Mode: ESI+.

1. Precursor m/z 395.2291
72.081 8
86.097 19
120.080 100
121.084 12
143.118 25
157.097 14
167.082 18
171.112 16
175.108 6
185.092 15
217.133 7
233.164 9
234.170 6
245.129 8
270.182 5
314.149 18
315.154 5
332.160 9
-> Small ions: 167.082 C8H11N2O2+, 143.118 C7H15N2O+, 72.081 C4H10N+. Candidate ion formulas, none certain: C19H31N4O5+, score 0.20. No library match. RT = 3.8 min

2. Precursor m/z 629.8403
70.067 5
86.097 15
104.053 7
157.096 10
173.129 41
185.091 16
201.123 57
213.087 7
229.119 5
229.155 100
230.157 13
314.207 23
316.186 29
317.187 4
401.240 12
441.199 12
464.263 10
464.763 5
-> Small ions: 173.129 C8H17N2O2+, 86.097 C5H12N+. No confident formula. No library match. RT = 3.8 min

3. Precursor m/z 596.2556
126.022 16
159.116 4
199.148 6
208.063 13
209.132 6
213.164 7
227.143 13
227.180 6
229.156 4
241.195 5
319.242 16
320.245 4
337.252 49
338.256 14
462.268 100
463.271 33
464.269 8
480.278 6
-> [M+H]+ of C26H45NO10S2; a weak lead is 3-Sulfocholyltaurine, CC(CCC(=O)NCCS(=O)(=O)O)C1CCC2C3C(O)CC4CC(OS(=O)(=O)O)CCC4(C)C3CC(O)C12C or something close to it. Confidence 0.53. RT = 3.9 min.
Chance of each structure for C26H45NO10S2 [M+H]+: 3-Sulfocholyltaurine, CC(CCC(=O)NCCS(=O)(=O)O)C1CCC2C3C(O)CC4CC(OS(=O)(=O)O)CCC4(C)C3CC(O)C12C: 40%; CC(CCC(=O)NCCS(=O)(=O)O)C1CCC2C3C(OS(=O)(=O)O)CC4CC(O)CCC4(C)C3CC(O)C12C: 13%; CC(CCC(=O)NCCS(=O)(=O)O)C1CCC2C3C(OS(=O)(=O)O)C(O)C4CC(O)CCC4(C)C3CCC12C: 6%; none of these: 41%
Peaks: 480.278 = C22H42NO10+; 464.269 = C22H42NO7S+; 462.268 = C22H40NO9+; 337.252 = C24H33O+; 319.242 = C24H31+; 241.195 = C18H25+; 227.180 = C17H23+; 227.143 = C16H19O+; 213.164 = C16H21+; 209.132 = C16H17+; 208.063 = C7H14NO4S+; 199.148 = C15H19+; 126.022 = C2H8NO3S+

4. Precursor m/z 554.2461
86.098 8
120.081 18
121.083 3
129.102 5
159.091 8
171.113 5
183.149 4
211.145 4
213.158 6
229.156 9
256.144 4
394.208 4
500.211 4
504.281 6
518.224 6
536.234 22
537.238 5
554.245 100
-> Mass differences fit H2O to 536.234, 2 H2O to 518.224. No confident formula. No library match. RT = 4.0 min

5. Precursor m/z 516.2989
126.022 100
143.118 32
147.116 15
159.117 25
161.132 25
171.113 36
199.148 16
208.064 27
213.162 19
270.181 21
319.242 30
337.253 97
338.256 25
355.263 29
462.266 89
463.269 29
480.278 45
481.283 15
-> Ion C26H46NO7S+, likely [M+H]+ of C26H45NO7S; structure open. Confidence 0.72. RT = 4.0 min.
Chance of each structure for C26H45NO7S [M+H]+: taurohyocholic acid, CC(CCC(=O)NCCS(=O)(=O)O)C1CCC2C3C(O)C(O)C4CC(O)CCC4(C)C3CCC12C: 30%; CC(CCC(=O)NCCS(=O)(=O)O)C1CCC2C3(O)CCC4CC(O)CCC4(C)C3CC(O)C12C: 4%; none of these: 66%
Peaks: 480.278 = C26H42NO5S+; 462.266 = C26H40NO4S+; 355.263 = C24H35O2+; 337.253 = C24H33O+; 319.242 = C24H31+; 208.064 = C7H14NO4S+; 199.148 = C15H19+; 161.132 = C12H17+; 159.117 = C12H15+; 147.116 = C11H15+; 126.022 = C2H8NO3S+

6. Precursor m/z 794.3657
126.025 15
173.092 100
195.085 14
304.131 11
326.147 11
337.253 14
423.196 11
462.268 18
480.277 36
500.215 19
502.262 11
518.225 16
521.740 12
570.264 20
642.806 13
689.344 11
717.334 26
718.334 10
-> Small ions: 173.092 C7H13N2O3+. No confident formula. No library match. RT = 4.0 min

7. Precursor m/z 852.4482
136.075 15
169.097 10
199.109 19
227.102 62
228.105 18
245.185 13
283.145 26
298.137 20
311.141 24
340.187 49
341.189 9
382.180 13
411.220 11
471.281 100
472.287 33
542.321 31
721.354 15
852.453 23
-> Best ion formula, uncertain: C43H62N7O11+. Confidence 0.69. RT = 4.1 min.
Peaks: 852.453 = precursor; 721.354 = C37H49N6O9+; 411.220 = C14H31N6O8+; 382.180 = C26H24NO2+; 311.141 = C21H17N3+•; 245.185 = C12H25N2O3+; 227.102 = C10H15N2O4+; 169.097 = C8H13N2O2+; 136.075 = C8H10NO+

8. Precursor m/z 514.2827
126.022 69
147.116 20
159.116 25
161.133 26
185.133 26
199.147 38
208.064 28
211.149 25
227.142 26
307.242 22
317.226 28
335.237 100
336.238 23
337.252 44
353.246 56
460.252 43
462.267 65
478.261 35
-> [M+H]+ of C26H43NO7S; best candidate, uncertain: 7-oxo-taurodeoxycholate, CC(CCC(=O)NCCS(=O)(=O)O)C1CCC2C3C(=O)CC4CC(O)CCC4(C)C3CC(O)C12C. Class: Steroids and steroid derivatives. Confidence 0.50. RT = 4.1 min.
Chance of each structure for C26H43NO7S [M+H]+: 7-oxo-taurodeoxycholate, CC(CCC(=O)NCCS(=O)(=O)O)C1CCC2C3C(=O)CC4CC(O)CCC4(C)C3CC(O)C12C: 50%; none of these: 50%
Peaks: 478.261 = C26H40NO5S+; 460.252 = C26H38NO4S+; 353.246 = C24H33O2+; 337.252 = C24H33O+; 335.237 = C24H31O+; 317.226 = C24H29+; 307.242 = C23H31+; 227.142 = C16H19O+; 211.149 = C16H19+; 208.064 = C7H14NO4S+; 199.147 = C15H19+; 185.133 = C14H17+; 161.133 = C12H17+; 159.116 = C12H15+; 126.022 = C2H8NO3S+

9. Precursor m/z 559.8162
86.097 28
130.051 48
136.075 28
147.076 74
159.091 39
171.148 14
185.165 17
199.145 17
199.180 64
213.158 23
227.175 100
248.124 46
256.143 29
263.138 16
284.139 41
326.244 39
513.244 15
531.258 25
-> Small ions: 159.091 C10H11N2+, 147.076 C5H11N2O3+. No confident formula. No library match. RT = 4.2 min

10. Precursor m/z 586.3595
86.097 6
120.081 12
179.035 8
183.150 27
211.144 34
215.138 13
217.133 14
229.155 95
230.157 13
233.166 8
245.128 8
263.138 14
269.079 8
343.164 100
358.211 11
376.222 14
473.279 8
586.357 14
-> Ion C31H48N5O6+, likely [M+H]+ of C31H47N5O6; structure open. A better scan would help confirm this. Confidence 0.91. RT = 4.2 min.
Peaks: 586.357 = precursor; 473.279 = C30H37N2O3+; 376.222 = C20H30N3O4+; 358.211 = C20H28N3O3+; 343.164 = C19H23N2O4+; 263.138 = C14H19N2O3+; 245.128 = C14H17N2O2+; 229.155 = C11H21N2O3+; 217.133 = C13H17N2O+; 215.138 = C10H19N2O3+; 211.144 = C11H19N2O2+; 183.150 = C10H19N2O+; 86.097 = C5H12N+

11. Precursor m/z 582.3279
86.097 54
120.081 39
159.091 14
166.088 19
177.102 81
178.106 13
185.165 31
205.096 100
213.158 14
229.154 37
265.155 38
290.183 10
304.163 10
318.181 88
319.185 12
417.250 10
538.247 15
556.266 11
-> Ion C31H44N5O6+, likely [M+H]+ of C31H43N5O6; structure open. A better scan would help confirm this. Confidence 0.75. RT = 4.2 min.
Chance of each structure for C31H43N5O6 [M+H]+: CCC(C)C(NC(=O)C(Cc1ccccc1)NC(=O)CN)C(=O)NC(C(=O)NC(Cc1ccccc1)C(=O)O)C(C)C (in silico): 14%; none of these: 86%
Peaks: 417.250 = C22H33N4O4+; 318.181 = C17H24N3O3+; 265.155 = C14H21N2O3+; 229.154 = C11H21N2O3+; 205.096 = C9H11N5O+•; 185.165 = C10H21N2O+; 177.102 = C10H13N2O+; 159.091 = C10H11N2+; 86.097 = C5H12N+

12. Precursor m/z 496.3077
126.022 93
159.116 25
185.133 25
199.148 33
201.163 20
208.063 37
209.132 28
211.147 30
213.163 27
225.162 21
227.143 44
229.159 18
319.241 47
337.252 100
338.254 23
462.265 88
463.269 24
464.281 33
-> Best ion formula, uncertain: C27H46NO5S+. Confidence 0.62. RT = 4.4 min.
Peaks: 464.281 = C26H42NO4S+; 462.265 = C26H40NO4S+; 337.252 = C24H33O+; 319.241 = C24H31+; 229.159 = C16H21O+; 227.143 = C16H19O+; 213.163 = C16H21+; 209.132 = C16H17+; 208.063 = C7H14NO4S+; 201.163 = C15H21+; 199.148 = C15H19+; 185.133 = C14H17+; 159.116 = C12H15+; 126.022 = C2H8NO3S+

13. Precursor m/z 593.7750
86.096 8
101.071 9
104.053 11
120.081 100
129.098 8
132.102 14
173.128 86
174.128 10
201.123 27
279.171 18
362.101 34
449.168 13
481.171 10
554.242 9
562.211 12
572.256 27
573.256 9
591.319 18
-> Small ions: 132.102 C6H14NO2+, 101.071 C4H9N2O+, 86.096 C5H12N+. No confident formula. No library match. RT = 4.4 min

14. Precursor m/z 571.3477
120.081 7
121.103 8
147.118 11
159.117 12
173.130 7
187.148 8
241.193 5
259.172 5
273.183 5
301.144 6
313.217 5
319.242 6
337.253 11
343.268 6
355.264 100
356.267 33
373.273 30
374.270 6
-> Composition C30H51O10+; not identified further. A better scan would help confirm this. Some main peaks are unassigned, so the spectrum may be mixed. RT = 4.5 min

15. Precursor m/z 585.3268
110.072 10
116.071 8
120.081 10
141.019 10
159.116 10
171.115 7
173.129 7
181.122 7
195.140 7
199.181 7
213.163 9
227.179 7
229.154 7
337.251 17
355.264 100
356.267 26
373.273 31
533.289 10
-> No confident formula. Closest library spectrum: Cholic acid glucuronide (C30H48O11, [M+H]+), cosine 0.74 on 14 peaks; too weak to name it. RT = 4.5 min

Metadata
Source: Mus musculus
Instrument: impact
Study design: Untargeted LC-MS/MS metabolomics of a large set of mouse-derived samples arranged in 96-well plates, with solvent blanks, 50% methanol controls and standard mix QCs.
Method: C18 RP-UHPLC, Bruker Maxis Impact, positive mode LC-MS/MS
